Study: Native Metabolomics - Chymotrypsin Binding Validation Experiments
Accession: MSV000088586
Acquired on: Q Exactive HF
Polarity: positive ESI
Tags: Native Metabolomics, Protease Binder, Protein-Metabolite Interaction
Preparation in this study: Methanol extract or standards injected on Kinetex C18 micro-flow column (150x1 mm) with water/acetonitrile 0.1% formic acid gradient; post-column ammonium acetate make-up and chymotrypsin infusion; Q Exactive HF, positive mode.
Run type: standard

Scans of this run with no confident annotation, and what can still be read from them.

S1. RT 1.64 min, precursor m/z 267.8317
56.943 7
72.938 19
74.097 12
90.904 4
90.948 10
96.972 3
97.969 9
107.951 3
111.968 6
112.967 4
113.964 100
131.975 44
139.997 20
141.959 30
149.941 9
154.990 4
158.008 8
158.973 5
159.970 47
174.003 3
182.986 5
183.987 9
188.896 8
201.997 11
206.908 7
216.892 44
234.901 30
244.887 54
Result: Reads as inorganic or metal-containing ion.

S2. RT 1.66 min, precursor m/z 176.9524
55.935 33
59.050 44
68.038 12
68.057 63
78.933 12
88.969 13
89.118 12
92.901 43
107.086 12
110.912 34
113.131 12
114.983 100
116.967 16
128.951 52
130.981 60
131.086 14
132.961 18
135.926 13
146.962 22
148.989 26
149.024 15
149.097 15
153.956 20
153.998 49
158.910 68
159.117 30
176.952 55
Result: Reads as inorganic or metal-containing ion.

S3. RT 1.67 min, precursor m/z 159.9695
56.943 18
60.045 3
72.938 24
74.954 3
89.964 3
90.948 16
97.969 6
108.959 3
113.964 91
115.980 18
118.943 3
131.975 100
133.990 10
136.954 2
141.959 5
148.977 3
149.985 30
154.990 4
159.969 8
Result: Reads as inorganic or metal-containing ion.

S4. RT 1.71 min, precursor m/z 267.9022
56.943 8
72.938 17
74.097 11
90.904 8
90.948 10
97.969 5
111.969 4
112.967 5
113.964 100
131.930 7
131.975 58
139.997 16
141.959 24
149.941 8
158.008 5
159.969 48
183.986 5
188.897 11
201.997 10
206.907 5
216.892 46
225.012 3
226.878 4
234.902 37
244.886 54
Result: Reads as inorganic or metal-containing ion.

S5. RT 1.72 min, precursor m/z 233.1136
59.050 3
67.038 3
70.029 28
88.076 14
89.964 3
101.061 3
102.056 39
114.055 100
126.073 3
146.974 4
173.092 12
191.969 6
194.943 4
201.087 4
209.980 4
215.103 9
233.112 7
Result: [M+H]+ of C9H16N2O5; best candidate, uncertain: methyl 3-hydroxy-2-(morpholine-4-carbonylamino)propanoate, COC(=O)C(CO)NC(=O)N1CCOCC1. Likely class: Carboxylic acids and derivatives.
Peak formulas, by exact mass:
m/z 70.029 C3H4NO+
m/z 88.076 C4H10NO+
m/z 102.056 C4H8NO2+
m/z 114.055 C5H8NO2+
m/z 173.092 C7H13N2O3+
m/z 215.103 C9H15N2O4+
m/z 233.112 C9H17N2O5+ (precursor)
Ranked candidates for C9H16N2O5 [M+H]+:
methyl 3-hydroxy-2-(morpholine-4-carbonylamino)propanoate, COC(=O)C(CO)NC(=O)N1CCOCC1: 58%
none of these: 42%

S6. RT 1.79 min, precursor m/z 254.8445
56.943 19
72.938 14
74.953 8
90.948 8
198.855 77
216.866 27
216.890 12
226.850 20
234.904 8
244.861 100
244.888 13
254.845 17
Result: Reads as inorganic or metal-containing ion.

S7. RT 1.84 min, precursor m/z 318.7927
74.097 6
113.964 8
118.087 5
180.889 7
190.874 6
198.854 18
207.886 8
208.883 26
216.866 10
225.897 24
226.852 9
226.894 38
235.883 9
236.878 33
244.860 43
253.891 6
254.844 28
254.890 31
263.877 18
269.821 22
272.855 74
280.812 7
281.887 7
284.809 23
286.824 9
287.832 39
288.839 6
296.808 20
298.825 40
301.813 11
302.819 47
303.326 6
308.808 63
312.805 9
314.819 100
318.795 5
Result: Reads as inorganic or metal-containing ion.

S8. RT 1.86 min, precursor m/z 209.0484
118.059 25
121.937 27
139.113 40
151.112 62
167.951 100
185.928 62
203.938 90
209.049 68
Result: Reads as inorganic or metal-containing ion. A better scan would help confirm this.
